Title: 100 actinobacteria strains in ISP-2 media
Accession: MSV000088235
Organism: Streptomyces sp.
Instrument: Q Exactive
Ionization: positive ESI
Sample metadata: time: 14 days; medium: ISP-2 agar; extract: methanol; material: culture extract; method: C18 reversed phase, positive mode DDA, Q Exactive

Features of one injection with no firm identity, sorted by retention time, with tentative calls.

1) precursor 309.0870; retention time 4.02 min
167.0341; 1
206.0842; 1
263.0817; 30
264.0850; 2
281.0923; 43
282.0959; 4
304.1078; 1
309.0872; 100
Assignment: Likely Flazin, O=C(O)c1cc2c([nH]c3ccccc32)c(-c2ccc(CO)o2)n1 (C17H12N2O4, [M+H]+).
Possible structures for C17H12N2O4 [M+H]+ (probability): Flazin, O=C(O)c1cc2c([nH]c3ccccc32)c(-c2ccc(CO)o2)n1: 0.76; something else: 0.24
Peak formulas, by exact mass: 309.0872 precursor; 281.0923 C16H13N2O3+ (loss of CO); 263.0817 C16H11N2O2+ (loss of CH2O2)

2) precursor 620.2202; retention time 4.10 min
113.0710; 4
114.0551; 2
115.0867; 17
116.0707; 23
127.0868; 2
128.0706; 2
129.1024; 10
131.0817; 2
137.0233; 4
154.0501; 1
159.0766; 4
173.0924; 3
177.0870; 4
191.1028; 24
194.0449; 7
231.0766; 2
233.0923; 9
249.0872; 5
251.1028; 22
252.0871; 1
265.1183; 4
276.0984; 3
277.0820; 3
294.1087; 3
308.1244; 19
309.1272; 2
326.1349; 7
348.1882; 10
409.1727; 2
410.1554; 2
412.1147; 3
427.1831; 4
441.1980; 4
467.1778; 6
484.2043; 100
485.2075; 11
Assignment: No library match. No formula scored well. Fragments with one fitting formula: 129.1024 C6H13N2O+, 116.0707 C5H10NO2+, 115.0867 C5H11N2O+.

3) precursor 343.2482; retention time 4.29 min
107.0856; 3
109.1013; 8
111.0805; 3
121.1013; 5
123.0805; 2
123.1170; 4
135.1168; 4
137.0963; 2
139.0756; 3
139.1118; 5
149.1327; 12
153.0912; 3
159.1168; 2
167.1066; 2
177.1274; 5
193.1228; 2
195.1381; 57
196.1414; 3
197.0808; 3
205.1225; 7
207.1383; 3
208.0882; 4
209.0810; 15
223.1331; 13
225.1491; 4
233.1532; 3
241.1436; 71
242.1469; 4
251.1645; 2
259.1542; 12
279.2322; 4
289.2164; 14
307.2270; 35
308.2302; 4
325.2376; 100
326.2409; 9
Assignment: Ion C19H35O5+, likely [M+H]+ of C19H34O5; structure open.
Peak formulas, by exact mass: 325.2376 C19H33O4+ (loss of H2O); 307.2270 C19H31O3+ (loss of 2 H2O); 289.2164 C19H29O2+ (loss of 3 H2O); 279.2322 C18H31O2+ (loss of CH2O2 + H2O); 259.1542 C13H23O5+ (loss of C6H12); 241.1436 C13H21O4+; 225.1491 C13H21O3+; 195.1381 C12H19O2+; 177.1274 C12H17O+; 149.1327 C11H17+; 139.1118 C9H15O+; 121.1013 C9H13+; 109.1013 C8H13+

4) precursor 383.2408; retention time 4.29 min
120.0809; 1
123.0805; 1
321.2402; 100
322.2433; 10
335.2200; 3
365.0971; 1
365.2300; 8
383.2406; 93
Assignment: Best ion formula, uncertain: C19H36NaO6+.
Peak formulas, by exact mass: 383.2406 precursor; 365.2300 C19H34NaO5+ (loss of H2O); 321.2402 C18H34NaO3+ (loss of CH2O3)

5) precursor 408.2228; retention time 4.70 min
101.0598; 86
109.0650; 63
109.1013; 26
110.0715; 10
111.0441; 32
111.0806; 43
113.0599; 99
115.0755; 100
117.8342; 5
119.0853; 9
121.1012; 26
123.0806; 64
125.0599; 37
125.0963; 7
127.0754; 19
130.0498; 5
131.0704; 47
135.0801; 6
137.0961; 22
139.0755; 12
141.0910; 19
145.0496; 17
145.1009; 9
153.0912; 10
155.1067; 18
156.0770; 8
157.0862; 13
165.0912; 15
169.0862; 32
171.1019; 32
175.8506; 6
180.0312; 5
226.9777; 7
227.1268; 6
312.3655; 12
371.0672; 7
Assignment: Ion C18H34NO9+, likely [M+NH4]+ of C18H30O9; structure open.
Peak formulas, by exact mass: 227.1268 C12H19O4+; 171.1019 C9H15O3+; 169.0862 C9H13O3+; 165.0912 C10H13O2+; 157.0862 C8H13O3+; 155.1067 C9H15O2+; 153.0912 C9H13O2+; 145.1009 C11H13+; 145.0496 C6H9O4+; 141.0910 C8H13O2+; 139.0755 C8H11O2+; 137.0961 C9H13O+; 135.0801 C9H11O+; 131.0704 C6H11O3+; 127.0754 C7H11O2+; 125.0963 C8H13O+; 125.0599 C7H9O2+; 123.0806 C8H11O+; 121.1012 C9H13+; 119.0853 C9H11+; 115.0755 C6H11O2+; 113.0599 C6H9O2+; 111.0806 C7H11O+; 111.0441 C6H7O2+; 109.1013 C8H13+; 109.0650 C7H9O+; 101.0598 C5H9O2+

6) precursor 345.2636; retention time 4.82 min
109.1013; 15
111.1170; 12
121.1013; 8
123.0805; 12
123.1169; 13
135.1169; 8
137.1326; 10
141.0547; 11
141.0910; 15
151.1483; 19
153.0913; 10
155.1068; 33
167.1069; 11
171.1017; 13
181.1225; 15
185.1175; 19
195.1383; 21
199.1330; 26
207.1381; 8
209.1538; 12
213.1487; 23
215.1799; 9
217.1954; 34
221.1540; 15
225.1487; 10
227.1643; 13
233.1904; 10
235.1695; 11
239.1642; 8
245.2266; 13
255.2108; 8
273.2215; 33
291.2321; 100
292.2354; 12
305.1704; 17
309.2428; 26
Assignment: Ion C19H37O5+, likely [M+H]+ of C19H36O5; structure open.
Peak formulas, by exact mass: 309.2428 C19H33O3+ (loss of 2 H2O); 291.2321 C19H31O2+ (loss of 3 H2O); 273.2215 C19H29O+ (loss of H8O4); 255.2108 C19H27+ (loss of H10O5); 245.2266 C18H29+; 233.1904 C16H25O+; 227.1643 C13H23O3+; 217.1954 C16H25+; 215.1799 C16H23+; 213.1487 C12H21O3+; 199.1330 C11H19O3+; 185.1175 C10H17O3+; 181.1225 C11H17O2+; 171.1017 C9H15O3+; 167.1069 C10H15O2+; 155.1068 C9H15O2+; 153.0913 C9H13O2+; 151.1483 C11H19+; 141.0910 C8H13O2+; 141.0547 C7H9O3+; 137.1326 C10H17+; 135.1169 C10H15+; 123.1169 C9H15+; 123.0805 C8H11O+; 121.1013 C9H13+; 111.1170 C8H15+; 109.1013 C8H13+

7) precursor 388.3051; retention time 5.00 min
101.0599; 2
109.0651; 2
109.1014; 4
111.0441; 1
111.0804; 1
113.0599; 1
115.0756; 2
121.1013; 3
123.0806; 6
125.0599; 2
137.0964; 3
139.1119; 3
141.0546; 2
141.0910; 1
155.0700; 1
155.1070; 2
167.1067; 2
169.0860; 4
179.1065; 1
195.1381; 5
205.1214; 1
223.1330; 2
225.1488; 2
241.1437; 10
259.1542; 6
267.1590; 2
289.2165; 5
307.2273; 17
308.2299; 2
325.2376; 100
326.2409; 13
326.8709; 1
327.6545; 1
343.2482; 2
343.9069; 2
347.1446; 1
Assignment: Best ion formula, uncertain: C21H42NO5+.
Peak formulas, by exact mass: 325.2376 C19H33O4+ (loss of C2H9NO); 307.2273 C19H31O3+ (loss of C2H11NO2); 289.2165 C19H29O2+ (loss of C2H13NO3); 259.1542 C13H23O5+; 195.1381 C12H19O2+; 123.0806 C8H11O+

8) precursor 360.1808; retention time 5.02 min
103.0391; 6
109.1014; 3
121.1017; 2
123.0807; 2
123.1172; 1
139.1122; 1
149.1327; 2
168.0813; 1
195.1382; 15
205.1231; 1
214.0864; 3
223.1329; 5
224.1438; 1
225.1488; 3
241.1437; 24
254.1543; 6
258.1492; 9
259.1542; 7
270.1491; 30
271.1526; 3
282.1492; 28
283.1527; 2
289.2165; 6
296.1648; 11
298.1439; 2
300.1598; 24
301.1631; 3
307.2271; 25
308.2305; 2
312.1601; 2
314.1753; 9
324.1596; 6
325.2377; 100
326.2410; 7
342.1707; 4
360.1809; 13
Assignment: Best ion formula, uncertain: C20H26NO5+.
Possible structures for C20H25NO5 [M+H]+ (probability): CCC(C)C=C(C)C=Cc1cc2c(cn1)C(=O)C(C)(O)C2(O)C(=O)OC: 0.10; something else: 0.90
Peak formulas, by exact mass: 360.1809 precursor; 324.1596 C20H22NO3+ (loss of 2 H2O); 314.1753 C19H24NO3+ (loss of CH2O2); 300.1598 C18H22NO3+ (loss of C2H4O2); 296.1648 C19H22NO2+ (loss of CH2O2 + H2O); 282.1492 C18H20NO2+ (loss of C2H6O3); 270.1491 C17H20NO2+ (loss of C3H6O3); 258.1492 C16H20NO2+; 254.1543 C17H20NO+; 241.1437 C13H21O4+; 223.1329 C13H19O3+; 195.1382 C12H19O2+; 103.0391 C4H7O3+
